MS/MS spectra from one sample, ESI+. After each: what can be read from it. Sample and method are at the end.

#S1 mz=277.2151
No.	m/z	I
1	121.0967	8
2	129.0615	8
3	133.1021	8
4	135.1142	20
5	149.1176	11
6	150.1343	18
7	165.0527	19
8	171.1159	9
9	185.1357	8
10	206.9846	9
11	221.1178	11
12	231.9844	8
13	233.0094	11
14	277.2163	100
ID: The ion is C18H29O2+. This scan alone may not settle the call. It comes off at 6.8 min.

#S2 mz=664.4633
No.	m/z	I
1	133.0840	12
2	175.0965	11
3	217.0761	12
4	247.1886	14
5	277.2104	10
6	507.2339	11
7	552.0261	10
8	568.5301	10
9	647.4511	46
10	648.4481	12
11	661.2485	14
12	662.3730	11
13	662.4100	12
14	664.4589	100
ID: The ion is C34H66NO11+. This scan alone may not settle the call. It comes off at 7.0 min.

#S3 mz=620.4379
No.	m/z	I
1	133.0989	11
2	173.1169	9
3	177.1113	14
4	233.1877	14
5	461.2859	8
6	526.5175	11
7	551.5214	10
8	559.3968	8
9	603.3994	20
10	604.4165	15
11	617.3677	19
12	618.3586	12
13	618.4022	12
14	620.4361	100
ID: Best ion formula, uncertain: C32H62NO10+. This scan alone may not settle the call. It comes off at 7.1 min.

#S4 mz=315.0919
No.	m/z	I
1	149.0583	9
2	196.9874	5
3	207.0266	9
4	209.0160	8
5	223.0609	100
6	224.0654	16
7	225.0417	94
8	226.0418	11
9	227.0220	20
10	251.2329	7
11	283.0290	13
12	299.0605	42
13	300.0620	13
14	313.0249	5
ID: Likely siloxane background ion. (p = 0.95). It comes off at 6.6 min.

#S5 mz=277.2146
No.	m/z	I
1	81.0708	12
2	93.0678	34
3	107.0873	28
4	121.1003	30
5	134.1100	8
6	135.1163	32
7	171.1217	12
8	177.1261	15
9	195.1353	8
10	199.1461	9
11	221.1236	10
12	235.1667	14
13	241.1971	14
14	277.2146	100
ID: Best ion formula, uncertain: C18H29O2+. It comes off at 6.8 min.

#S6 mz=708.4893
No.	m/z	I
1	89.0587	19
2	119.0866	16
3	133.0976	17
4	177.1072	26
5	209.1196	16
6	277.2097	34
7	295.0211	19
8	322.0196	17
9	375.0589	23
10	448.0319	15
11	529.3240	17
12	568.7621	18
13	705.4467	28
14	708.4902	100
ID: The ion is C36H70NO12+. This scan alone may not settle the call. Much of the strong signal is not assigned to this ion. It comes off at 6.8 min.

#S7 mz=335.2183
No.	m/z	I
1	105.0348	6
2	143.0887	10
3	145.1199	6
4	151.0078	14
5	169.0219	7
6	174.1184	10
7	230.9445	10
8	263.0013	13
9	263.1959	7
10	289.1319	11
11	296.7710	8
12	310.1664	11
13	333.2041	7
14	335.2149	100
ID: Best ion formula, uncertain: C18H32NaO4+. This scan alone may not settle the call. It comes off at 6.4 min.

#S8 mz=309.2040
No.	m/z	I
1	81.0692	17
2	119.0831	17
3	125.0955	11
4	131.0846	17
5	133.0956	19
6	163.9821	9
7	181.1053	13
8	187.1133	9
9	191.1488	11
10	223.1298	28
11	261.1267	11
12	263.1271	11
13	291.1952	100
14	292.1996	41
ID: Ion C18H29O4+, likely [M+H]+ of C18H28O4; structure open. This scan alone may not settle the call. (p = 0.76). It comes off at 6.5 min.
Fragment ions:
- 291.1952: C18H27O3+ (H2O lost)
- 223.1298: C13H19O3+ (C5H10O lost)
- 131.0846: C10H11+ (C8H18O4 lost)
- 125.0955: C8H13O+ (C10H16O3 lost)
- 81.0692: C6H9+

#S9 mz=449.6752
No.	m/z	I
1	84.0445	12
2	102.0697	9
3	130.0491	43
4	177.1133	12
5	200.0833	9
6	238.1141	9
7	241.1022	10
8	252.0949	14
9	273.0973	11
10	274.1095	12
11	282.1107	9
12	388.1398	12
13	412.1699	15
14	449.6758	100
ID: Fragments with one fitting formula: 84.0445 C4H6NO+. Possible markers: 84.0445 (glutamate or glutamine fragment). It comes off at 6.9 min.

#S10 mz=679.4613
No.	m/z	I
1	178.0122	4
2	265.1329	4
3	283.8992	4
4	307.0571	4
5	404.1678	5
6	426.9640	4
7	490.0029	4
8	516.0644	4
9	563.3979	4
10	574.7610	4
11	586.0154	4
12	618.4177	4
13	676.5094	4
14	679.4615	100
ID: The ion is C33H68NaO12+. This ion alone may not settle the call. It comes off at 6.4 min.

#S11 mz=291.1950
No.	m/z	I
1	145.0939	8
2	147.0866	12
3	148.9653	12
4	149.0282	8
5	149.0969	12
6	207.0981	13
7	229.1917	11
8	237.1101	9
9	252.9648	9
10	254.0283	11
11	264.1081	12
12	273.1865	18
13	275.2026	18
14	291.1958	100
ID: Best ion formula, uncertain: C18H27O3+. This scan alone may not settle the call. It comes off at 6.5 min.

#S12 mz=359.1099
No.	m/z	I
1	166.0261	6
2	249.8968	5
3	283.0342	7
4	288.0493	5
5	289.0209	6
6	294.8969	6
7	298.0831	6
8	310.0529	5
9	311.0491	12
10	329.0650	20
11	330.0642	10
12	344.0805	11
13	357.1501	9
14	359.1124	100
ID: Ion C19H19O7+, likely [M+H]+ of C19H18O7; structure open. It comes off at 6.5 min.

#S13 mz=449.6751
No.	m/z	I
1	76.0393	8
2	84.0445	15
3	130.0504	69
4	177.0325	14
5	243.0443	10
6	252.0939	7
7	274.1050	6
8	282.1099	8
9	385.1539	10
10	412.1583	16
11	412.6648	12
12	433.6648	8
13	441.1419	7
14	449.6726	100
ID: Fragments with one fitting formula: 84.0445 C4H6NO+, 76.0393 C2H6NO2+. Possible markers: 84.0445 (glutamate or glutamine fragment). It comes off at 6.9 min.

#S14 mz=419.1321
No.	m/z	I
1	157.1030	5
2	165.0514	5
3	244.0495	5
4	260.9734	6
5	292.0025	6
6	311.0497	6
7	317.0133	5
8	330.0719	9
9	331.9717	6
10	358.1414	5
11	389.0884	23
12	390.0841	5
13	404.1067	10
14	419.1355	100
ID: The ion is C21H23O9+. This scan alone may not settle the call. It comes off at 6.4 min.

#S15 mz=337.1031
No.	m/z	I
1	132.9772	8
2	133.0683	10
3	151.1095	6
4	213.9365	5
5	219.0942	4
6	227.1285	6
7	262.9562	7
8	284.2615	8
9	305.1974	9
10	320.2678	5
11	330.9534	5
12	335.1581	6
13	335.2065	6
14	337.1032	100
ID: Best ion formula, uncertain: C18H18NaO5+. This ion alone may not settle the call. It comes off at 6.4 min.

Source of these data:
Source: Citrus sinensis
Acquired on: maXis 4G
Study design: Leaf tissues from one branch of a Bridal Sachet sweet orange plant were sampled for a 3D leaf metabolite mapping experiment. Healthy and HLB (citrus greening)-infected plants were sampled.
Material: leaf
Extract: ethanol (100%)
Title: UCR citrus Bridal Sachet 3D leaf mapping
